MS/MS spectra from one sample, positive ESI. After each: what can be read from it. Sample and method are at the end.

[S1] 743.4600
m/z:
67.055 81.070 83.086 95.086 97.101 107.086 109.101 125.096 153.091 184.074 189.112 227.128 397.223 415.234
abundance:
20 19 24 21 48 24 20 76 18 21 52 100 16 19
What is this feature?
Best ion formula, uncertain: C39H67O13+. Another ion of the same compound would help confirm this. Observed at 5.1 min.
Assigned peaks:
- m/z 67.055 C5H7+
- m/z 81.070 C6H9+
- m/z 83.086 C6H11+
- m/z 95.086 C7H11+
- m/z 97.101 C7H13+
- m/z 107.086 C8H11+
- m/z 109.101 C8H13+
- m/z 153.091 C9H13O2+
- m/z 184.074 C9H12O4+•
- m/z 189.112 C9H17O4+
- m/z 227.128 C12H19O4+
- m/z 397.223 C21H33O7+
- m/z 415.234 C21H35O8+

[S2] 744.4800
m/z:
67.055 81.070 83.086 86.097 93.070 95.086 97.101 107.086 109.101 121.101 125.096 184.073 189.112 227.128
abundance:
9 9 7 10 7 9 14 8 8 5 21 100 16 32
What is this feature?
Likely the lipid PS 33:3 (C39H70NO10P, [M+H]+). Observed at 5.4 min.
Assigned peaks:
- m/z 67.055 C5H7+
- m/z 81.070 C6H9+
- m/z 83.086 C6H11+
- m/z 86.097 C5H12N+
- m/z 93.070 C7H9+
- m/z 95.086 C7H11+
- m/z 97.101 C7H13+
- m/z 107.086 C8H11+
- m/z 109.101 C8H13+
- m/z 184.073 C5H15NO4P+
- m/z 189.112 C9H17O4+
- m/z 227.128 C12H19O4+

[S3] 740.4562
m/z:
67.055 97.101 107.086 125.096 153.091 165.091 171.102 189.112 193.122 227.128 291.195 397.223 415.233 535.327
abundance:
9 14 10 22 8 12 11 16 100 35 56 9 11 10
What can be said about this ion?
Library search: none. Candidate ion formulas, none certain: C39H66NO12+ (score 0.42, explains 100%). By mass alone: 107.086 C8H11+, 97.101 C7H13+, 67.055 C5H7+. Observed at 5.5 min.

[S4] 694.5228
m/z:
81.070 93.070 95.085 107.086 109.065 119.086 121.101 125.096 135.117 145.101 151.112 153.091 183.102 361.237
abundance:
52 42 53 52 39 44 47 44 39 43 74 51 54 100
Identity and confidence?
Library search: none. Candidate ion formulas, none certain: C40H72NO8+ (score 0.33, explains 100%). By mass alone: 145.101 C11H13+, 135.117 C10H15+, 119.086 C9H11+, 107.086 C8H11+, 95.085 C7H11+, 93.070 C7H9+, 81.070 C6H9+. Observed at 5.9 min.

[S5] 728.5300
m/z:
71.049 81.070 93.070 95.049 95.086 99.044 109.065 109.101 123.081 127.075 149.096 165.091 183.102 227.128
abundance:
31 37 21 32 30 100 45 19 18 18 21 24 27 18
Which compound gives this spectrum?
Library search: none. Candidate ion formulas, none certain: C40H74NO10+ (score 0.69, explains 100%). If C40H74NO10+: fragments: 227.128 C12H19O4+, 183.102 C10H15O3+, 165.091 C10H13O2+, 127.075 C7H11O2+, 109.101 C8H13+, 109.065 C7H9O+, 99.044 C5H7O2+, 95.086 C7H11+, 95.049 C6H7O+, 93.070 C7H9+, 81.070 C6H9+, 71.049 C4H7O+. Observed at 6.0 min.

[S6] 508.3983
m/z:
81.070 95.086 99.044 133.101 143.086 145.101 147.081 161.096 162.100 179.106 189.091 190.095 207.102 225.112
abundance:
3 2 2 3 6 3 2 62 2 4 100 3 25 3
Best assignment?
C30H54NO5+; most likely C30H50O5 as [M+NH4]+. No structure assigned. This scan alone may not settle the call. Observed at 6.1 min.
Assigned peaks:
- m/z 143.086 C11H11+
- m/z 161.096 C11H13O+
- m/z 189.091 C12H13O2+
- m/z 207.102 C12H15O3+

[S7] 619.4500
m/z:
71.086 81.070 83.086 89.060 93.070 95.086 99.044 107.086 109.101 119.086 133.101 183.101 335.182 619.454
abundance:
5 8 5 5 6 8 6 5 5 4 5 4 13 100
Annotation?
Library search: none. No confident formula. By mass alone: 119.086 C9H11+, 109.101 C8H13+, 107.086 C8H11+, 95.086 C7H11+, 93.070 C7H9+, 89.060 C4H9O2+, 83.086 C6H11+, 81.070 C6H9+, 71.086 C5H11+. Observed at 6.5 min.

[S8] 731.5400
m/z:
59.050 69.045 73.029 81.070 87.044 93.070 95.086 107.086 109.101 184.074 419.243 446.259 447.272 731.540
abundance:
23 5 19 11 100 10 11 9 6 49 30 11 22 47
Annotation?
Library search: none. No confident formula. By mass alone: 109.101 C8H13+, 107.086 C8H11+, 95.086 C7H11+, 93.070 C7H9+, 87.044 C4H7O2+, 81.070 C6H9+, 73.029 C3H5O2+, 69.045 C3H5N2+, 59.050 C3H7O+. Observed at 6.7 min.

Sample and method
Species: Homo sapiens
Instrument: Q Exactive
Study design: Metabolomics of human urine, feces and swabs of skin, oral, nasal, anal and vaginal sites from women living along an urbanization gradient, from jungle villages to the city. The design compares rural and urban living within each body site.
Method: C18 positive ESI, Q Exactive
Extract: ethanol-water (9:1)
Clinical group: healthy
Material: oral cavity
Dataset: Amerindians UrbanizationGradient
Tags: feces, urine, skin, urban
